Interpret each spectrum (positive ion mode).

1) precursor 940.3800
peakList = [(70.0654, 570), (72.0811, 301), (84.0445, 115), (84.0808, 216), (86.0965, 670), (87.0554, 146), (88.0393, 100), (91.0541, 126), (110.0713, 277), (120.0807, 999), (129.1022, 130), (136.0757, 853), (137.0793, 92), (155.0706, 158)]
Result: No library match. No confident formula. By mass alone: 155.0706 C8H11O3+, 136.0757 C8H10NO+, 129.1022 C6H13N2O+, 120.0807 C8H10N+, 110.0713 C5H8N3+, 91.0541 C7H7+, 88.0393 C3H6NO2+, 87.0554 C3H7N2O+, 86.0965 C5H12N+, 84.0808 C5H10N+, 84.0445 C4H6NO+, 72.0811 C4H10N+, 70.0654 C4H8N+. Eluted at 4.4 min.

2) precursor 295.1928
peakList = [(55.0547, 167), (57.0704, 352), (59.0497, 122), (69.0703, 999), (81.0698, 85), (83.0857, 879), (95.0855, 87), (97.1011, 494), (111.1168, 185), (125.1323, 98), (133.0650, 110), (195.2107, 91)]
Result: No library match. Formula candidates: C14H31O4S+ (score 0.65, explains 100%). Top candidate: [M+H]+ of C14H30O4S. Assuming C14H31O4S+: peaks explained: 195.2107 C14H27+, 125.1323 C9H17+, 111.1168 C8H15+, 97.1011 C7H13+, 95.0855 C7H11+, 83.0857 C6H11+, 81.0698 C6H9+, 69.0703 C5H9+, 59.0497 C3H7O+, 57.0704 C4H9+, 55.0547 C4H7+. Eluted at 4.2 min.

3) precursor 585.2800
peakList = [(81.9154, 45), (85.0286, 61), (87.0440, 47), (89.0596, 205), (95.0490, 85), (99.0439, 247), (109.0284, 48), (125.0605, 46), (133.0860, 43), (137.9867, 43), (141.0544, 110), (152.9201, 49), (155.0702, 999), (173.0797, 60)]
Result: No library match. No confident formula. By mass alone: 155.0702 C8H11O3+, 141.0544 C7H9O3+, 99.0439 C5H7O2+, 95.0490 C6H7O+, 89.0596 C4H9O2+, 85.0286 C4H5O2+. Eluted at 4.3 min.

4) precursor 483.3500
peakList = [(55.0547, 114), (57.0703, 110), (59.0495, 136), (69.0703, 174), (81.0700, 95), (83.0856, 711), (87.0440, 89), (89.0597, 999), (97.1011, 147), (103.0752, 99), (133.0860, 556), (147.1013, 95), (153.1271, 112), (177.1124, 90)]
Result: Best ion formula, uncertain: C24H51O9+. Another ion of the same compound would help confirm this. Eluted at 4.4 min.
Peak formulas, by exact mass: 55.0547 = C4H7+ | 57.0703 = C4H9+ | 59.0495 = C3H7O+ | 69.0703 = C5H9+ | 81.0700 = C6H9+ | 83.0856 = C6H11+ | 87.0440 = C4H7O2+ | 89.0597 = C4H9O2+ | 97.1011 = C7H13+ | 103.0752 = C5H11O2+ | 133.0860 = C6H13O3+ | 147.1013 = C7H15O3+ | 153.1271 = C10H17O+ | 177.1124 = C8H17O4+

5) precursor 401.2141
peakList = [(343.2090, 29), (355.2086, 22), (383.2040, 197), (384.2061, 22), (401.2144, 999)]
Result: Ion C18H34NaO8+, likely [M+Na]+ of C18H34O8; structure open. Another ion of the same compound would help confirm this. Eluted at 4.2 min.
Peak formulas, by exact mass: 343.2090 = C16H32NaO6+ (loss of C2H2O2) | 355.2086 = C17H32NaO6+ (loss of CH2O2) | 383.2040 = C18H32NaO7+ (loss of H2O) | 401.2144 = C18H34NaO8+ (precursor)

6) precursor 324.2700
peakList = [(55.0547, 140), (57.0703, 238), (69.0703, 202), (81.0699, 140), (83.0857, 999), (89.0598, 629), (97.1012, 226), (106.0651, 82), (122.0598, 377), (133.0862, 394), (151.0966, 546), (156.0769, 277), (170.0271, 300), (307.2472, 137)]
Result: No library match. No confident formula. By mass alone: 122.0598 C7H8NO+, 106.0651 C7H8N+, 97.1012 C7H13+, 89.0598 C4H9O2+, 83.0857 C6H11+, 81.0699 C6H9+, 69.0703 C5H9+, 57.0703 C4H9+, 55.0547 C4H7+. Eluted at 4.2 min.

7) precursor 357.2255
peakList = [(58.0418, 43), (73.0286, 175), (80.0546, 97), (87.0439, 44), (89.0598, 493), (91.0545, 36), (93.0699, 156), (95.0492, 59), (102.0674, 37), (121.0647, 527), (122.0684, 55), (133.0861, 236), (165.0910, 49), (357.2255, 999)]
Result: Ion C17H34NaO6+, likely [M+Na]+ of C17H34O6; structure open. Another ion of the same compound would help confirm this. Eluted at 4.3 min.
Peak formulas, by exact mass: 73.0286 = C3H5O2+ | 87.0439 = C4H7O2+ | 89.0598 = C4H9O2+ | 91.0545 = C7H7+ | 93.0699 = C7H9+ | 95.0492 = C6H7O+ | 121.0647 = C8H9O+ | 133.0861 = C6H13O3+ | 165.0910 = C10H13O2+ (loss of C7H21NaO4) | 357.2255 = C17H34NaO6+ (precursor)

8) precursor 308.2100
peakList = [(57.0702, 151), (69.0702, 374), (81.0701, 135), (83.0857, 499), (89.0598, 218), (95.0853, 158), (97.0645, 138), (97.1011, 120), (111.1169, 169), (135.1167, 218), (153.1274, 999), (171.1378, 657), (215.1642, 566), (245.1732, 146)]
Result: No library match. No confident formula. By mass alone: 171.1378 C10H19O2+, 135.1167 C10H15+, 111.1169 C8H15+, 97.1011 C7H13+, 97.0645 C6H9O+, 95.0853 C7H11+, 89.0598 C4H9O2+, 83.0857 C6H11+, 81.0701 C6H9+, 69.0702 C5H9+, 57.0702 C4H9+. Eluted at 4.1 min.

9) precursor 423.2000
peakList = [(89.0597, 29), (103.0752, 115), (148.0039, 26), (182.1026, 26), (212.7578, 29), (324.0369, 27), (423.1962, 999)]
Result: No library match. No confident formula. By mass alone: 103.0752 C5H11O2+, 89.0597 C4H9O2+. Eluted at 4.3 min.

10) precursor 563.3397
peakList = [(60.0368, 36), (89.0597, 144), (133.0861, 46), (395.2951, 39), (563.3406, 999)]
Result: Likely CCCCCCCCOCCOCCOCCOCCOCCOCCOCCOCCOCC(=O)O (C26H52O11, [M+Na]+). Eluted at 4.4 min.
Peak formulas, by exact mass: 89.0597 = C4H9O2+ | 133.0861 = C6H13O3+ | 563.3406 = C26H52NaO11+ (precursor)
Ranked candidates for C26H52O11 [M+Na]+: CCCCCCCCOCCOCCOCCOCCOCCOCCOCCOCCOCC(=O)O: 0.71 | something else: 0.29

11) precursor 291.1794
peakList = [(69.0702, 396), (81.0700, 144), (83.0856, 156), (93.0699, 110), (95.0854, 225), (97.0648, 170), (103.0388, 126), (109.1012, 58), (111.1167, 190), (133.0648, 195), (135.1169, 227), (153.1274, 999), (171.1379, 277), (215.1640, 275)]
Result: Ion C14H27O6+, likely [M+H]+ of C14H26O6; structure open. Eluted at 4.1 min.
Peak formulas, by exact mass: 69.0702 = C5H9+ | 81.0700 = C6H9+ | 83.0856 = C6H11+ | 93.0699 = C7H9+ (loss of C7H18O6) | 95.0854 = C7H11+ (loss of C7H16O6) | 97.0648 = C6H9O+ (loss of C8H18O5) | 103.0388 = C4H7O3+ (loss of C10H20O3) | 109.1012 = C8H13+ (loss of C6H14O6) | 111.1167 = C8H15+ (loss of C6H12O6) | 133.0648 = C9H9O+ (loss of C5H18O5) | 135.1169 = C10H15+ (loss of C4H12O6) | 153.1274 = C10H17O+ (loss of C4H10O5) | 171.1379 = C10H19O2+ (loss of C4H8O4) | 215.1640 = C12H23O3+ (loss of C2H4O3)

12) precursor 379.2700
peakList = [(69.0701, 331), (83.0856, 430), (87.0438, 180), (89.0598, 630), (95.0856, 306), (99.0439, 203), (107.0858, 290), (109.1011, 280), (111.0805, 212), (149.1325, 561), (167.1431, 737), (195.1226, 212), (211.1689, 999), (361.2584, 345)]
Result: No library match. No confident formula. By mass alone: 167.1431 C11H19O+, 149.1325 C11H17+, 111.0805 C7H11O+, 109.1011 C8H13+, 107.0858 C8H11+, 99.0439 C5H7O2+, 95.0856 C7H11+, 89.0598 C4H9O2+, 87.0438 C4H7O2+, 83.0856 C6H11+, 69.0701 C5H9+. Eluted at 4.5 min.

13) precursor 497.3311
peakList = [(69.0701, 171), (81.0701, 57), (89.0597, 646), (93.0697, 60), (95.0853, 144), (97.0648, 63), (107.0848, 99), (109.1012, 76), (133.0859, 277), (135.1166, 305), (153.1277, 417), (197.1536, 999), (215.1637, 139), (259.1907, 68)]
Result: Best ion formula, uncertain: C24H49O10+. Eluted at 4.4 min.
Peak formulas, by exact mass: 69.0701 = C5H9+ | 81.0701 = C6H9+ | 89.0597 = C4H9O2+ | 93.0697 = C7H9+ | 95.0853 = C7H11+ | 97.0648 = C6H9O+ | 107.0848 = C8H11+ | 109.1012 = C8H13+ | 133.0859 = C6H13O3+ | 135.1166 = C10H15+ | 153.1277 = C10H17O+ | 197.1536 = C12H21O2+ | 215.1637 = C12H23O3+ | 259.1907 = C14H27O4+

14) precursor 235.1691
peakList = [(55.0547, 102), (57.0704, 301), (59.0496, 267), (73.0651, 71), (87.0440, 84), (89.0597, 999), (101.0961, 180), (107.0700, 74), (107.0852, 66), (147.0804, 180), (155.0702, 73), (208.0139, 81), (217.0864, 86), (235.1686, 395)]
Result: Ion C15H23O2+, likely [M+H]+ of C15H22O2; structure open. Eluted at 4.0 min.
Peak formulas, by exact mass: 55.0547 = C4H7+ (loss of C11H16O2) | 57.0704 = C4H9+ (loss of C11H14O2) | 59.0496 = C3H7O+ (loss of C12H16O) | 73.0651 = C4H9O+ (loss of C11H14O) | 87.0440 = C4H7O2+ (loss of C11H16) | 101.0961 = C6H13O+ (loss of C9H10O) | 107.0852 = C8H11+ (loss of C7H12O2) | 147.0804 = C10H11O+ (loss of C5H12O) | 235.1686 = C15H23O2+ (precursor)

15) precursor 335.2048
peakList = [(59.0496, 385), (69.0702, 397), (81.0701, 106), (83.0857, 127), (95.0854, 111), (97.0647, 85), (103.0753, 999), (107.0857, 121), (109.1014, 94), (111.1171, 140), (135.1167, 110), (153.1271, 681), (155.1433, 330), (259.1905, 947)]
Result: Best ion formula, uncertain: C16H31O7+. Eluted at 4.2 min.
Peak formulas, by exact mass: 59.0496 = C3H7O+ | 69.0702 = C5H9+ | 81.0701 = C6H9+ | 83.0857 = C6H11+ | 95.0854 = C7H11+ | 97.0647 = C6H9O+ | 103.0753 = C5H11O2+ | 107.0857 = C8H11+ | 109.1014 = C8H13+ | 111.1171 = C8H15+ | 135.1167 = C10H15+ | 153.1271 = C10H17O+ (loss of C6H14O6) | 155.1433 = C10H19O+ (loss of C6H12O6) | 259.1905 = C14H27O4+ (loss of C2H4O3)

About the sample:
Organism or sample type: Homo sapiens
Instrument: Q Exactive
Preparation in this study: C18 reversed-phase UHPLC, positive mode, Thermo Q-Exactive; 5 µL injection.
Sample metadata: method: C18 reversed-phase, positive mode, Q Exactive; time: 16:00
Study: SEED - - part 1 Jan 2018
MassIVE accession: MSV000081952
